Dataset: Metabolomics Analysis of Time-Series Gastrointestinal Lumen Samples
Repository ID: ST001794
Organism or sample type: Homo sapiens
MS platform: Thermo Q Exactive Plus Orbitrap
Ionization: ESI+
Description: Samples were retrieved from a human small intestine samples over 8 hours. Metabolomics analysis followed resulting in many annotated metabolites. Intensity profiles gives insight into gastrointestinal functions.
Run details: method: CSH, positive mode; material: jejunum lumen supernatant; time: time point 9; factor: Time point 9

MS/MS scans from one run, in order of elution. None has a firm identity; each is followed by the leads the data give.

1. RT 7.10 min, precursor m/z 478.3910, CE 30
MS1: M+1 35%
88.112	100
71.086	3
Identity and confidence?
Tentative composition C29H52NO4+.
Fragment ions: m/z 88.112 C5H14N+

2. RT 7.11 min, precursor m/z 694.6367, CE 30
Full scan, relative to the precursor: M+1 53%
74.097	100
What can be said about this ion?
Tentative composition C43H84NO5+.
Fragment ions: m/z 74.097 C4H12N+

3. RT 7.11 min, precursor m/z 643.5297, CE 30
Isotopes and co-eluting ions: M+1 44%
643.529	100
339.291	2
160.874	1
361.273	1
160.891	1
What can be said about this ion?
C39H72NaO5+; most likely C39H72O5 as [M+Na]+. No structure assigned.
Fragment ions: m/z 643.529 C39H72NaO5+ precursor; m/z 361.273 C21H38NaO3+; m/z 339.291 C21H39O3+

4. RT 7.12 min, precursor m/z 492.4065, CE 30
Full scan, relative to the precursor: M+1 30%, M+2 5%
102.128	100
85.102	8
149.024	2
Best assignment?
Tentative composition C30H54NO4+.
Fragment ions: m/z 85.102 C6H13+

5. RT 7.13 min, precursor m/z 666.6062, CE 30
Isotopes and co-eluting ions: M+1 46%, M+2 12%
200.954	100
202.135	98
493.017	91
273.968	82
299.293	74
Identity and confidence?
Tentative composition C41H80NO5+. A better scan would help confirm this. Much of the strong signal is not assigned to this ion.

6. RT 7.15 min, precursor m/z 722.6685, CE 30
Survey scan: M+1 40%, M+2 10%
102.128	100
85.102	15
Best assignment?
Tentative composition C45H88NO5+.
Fragment ions: m/z 102.128 C6H16N+; m/z 85.102 C6H13+

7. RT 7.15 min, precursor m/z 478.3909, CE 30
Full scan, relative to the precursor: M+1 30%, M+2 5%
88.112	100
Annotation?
Tentative composition C29H52NO4+.
Fragment ions: m/z 88.112 C5H14N+

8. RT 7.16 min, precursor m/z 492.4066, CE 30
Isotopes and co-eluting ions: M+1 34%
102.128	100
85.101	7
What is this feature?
Tentative composition C30H54NO4+.
Fragment ions: m/z 102.128 C6H16N+; m/z 85.101 C6H13+

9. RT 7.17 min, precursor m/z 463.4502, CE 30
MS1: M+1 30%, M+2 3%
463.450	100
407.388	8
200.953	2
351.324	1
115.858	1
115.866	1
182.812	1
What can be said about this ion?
Tentatively CCCCN(CCCC)c1nc(N(CCCC)CCCC)nc(N(CCCC)CCCC)n1 (C27H54N6, [M+H]+). A better scan would help confirm this.
Possible structures for C27H54N6 [M+H]+ (probability): CCCCN(CCCC)c1nc(N(CCCC)CCCC)nc(N(CCCC)CCCC)n1, p=60%; something else, p=40%
Fragment ions: m/z 463.450 C27H55N6+ precursor; m/z 407.388 C23H47N6+ loss of C4H8; m/z 351.324 C19H39N6+

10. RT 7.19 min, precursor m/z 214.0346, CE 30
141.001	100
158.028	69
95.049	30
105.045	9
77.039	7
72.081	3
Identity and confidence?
Not annotated. The spectrum may be mixed.

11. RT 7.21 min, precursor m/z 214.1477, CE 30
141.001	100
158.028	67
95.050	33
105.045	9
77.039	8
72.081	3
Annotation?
Unassigned. The spectrum may be mixed.

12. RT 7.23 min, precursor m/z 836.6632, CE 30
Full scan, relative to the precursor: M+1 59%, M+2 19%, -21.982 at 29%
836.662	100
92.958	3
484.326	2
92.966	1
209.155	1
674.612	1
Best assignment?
The ion is C47H91NNaO9+. Another ion of the same compound would help confirm this.

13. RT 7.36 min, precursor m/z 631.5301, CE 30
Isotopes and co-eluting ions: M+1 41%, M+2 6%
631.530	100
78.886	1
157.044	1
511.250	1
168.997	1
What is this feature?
The ion is C38H72NaO5+. Another ion of the same compound would help confirm this.

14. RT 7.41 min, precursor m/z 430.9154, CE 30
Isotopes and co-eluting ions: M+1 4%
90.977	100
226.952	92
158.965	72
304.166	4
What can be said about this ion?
Reads as salt cluster ion (C6H6O12Na7+).

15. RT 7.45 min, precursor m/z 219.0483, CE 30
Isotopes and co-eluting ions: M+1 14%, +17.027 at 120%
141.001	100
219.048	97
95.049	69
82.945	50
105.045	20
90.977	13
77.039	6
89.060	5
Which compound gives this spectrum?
Likely Diphenylsulfone, O=S(=O)(c1ccccc1)c1ccccc1 (C12H10O2S, [M+H]+).
Possible structures for C12H10O2S [M+H]+ (probability): Diphenylsulfone, O=S(=O)(c1ccccc1)c1ccccc1, p=86%; something else, p=14%
Fragment ions: m/z 219.048 C12H11O2S+ precursor; m/z 141.001 C6H5O2S+ from *S(=O)(=O)c1ccccc1; m/z 95.049 C6H7O+; m/z 77.039 C6H5+ phenyl
